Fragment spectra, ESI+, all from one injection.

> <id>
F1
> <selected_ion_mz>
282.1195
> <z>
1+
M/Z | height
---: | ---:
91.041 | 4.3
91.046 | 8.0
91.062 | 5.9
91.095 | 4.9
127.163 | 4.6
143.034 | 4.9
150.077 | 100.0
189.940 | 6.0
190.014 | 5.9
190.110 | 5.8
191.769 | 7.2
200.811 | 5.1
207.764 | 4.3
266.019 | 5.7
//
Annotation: Tentative composition C11H16N5O4+. Estimated probability 0.85. Retention 117 s.
Fragment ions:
  150.077 = C6H8N5+ loss of C5H8O4

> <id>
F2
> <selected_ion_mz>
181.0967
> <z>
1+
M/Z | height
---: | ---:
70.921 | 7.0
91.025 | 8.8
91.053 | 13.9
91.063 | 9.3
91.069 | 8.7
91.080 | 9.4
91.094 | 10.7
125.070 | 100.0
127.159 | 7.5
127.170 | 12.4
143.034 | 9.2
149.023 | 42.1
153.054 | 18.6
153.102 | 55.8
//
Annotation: Composition C9H13N2O2+; not identified further. This scan alone may not settle the call. Estimated probability 0.93. Retention 122 s.
Fragment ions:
  153.102 = C8H13N2O+ loss of CO
  125.070 = C6H9N2O+ loss of C3H4O
  91.053 = C7H7+ loss of C2H6N2O2

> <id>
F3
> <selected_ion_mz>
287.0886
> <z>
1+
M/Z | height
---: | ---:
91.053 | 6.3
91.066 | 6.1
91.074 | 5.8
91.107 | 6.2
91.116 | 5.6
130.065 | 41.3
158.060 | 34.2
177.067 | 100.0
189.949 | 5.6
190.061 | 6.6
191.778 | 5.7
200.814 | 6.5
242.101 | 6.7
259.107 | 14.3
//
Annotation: Formula: undetermined. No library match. Retention 313 s.

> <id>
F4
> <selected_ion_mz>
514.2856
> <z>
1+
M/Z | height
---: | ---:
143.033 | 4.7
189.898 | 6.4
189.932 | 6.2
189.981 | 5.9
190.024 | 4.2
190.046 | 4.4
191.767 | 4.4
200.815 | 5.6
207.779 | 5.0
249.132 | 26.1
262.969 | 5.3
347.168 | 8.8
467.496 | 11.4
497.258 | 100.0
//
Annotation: Losses from the precursor: NH3 to 497.258. Formula: undetermined. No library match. Retention 419 s.

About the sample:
Organism or sample type: Homo sapiens
Mass spectrometer: LTQ Orbitrap
Material: urine
Time: 60 min
Treatment: bilberry (Vaccinium myrtillus) supplement
Method: positive ionization, DDA, LTQ Orbitrap
Study: FBMN Bilberry Blueberry Intervention Human Trial Urine
Tags: Metabolomics, Clinical trial, Human Urine, High Resolution LC-MS
Accession: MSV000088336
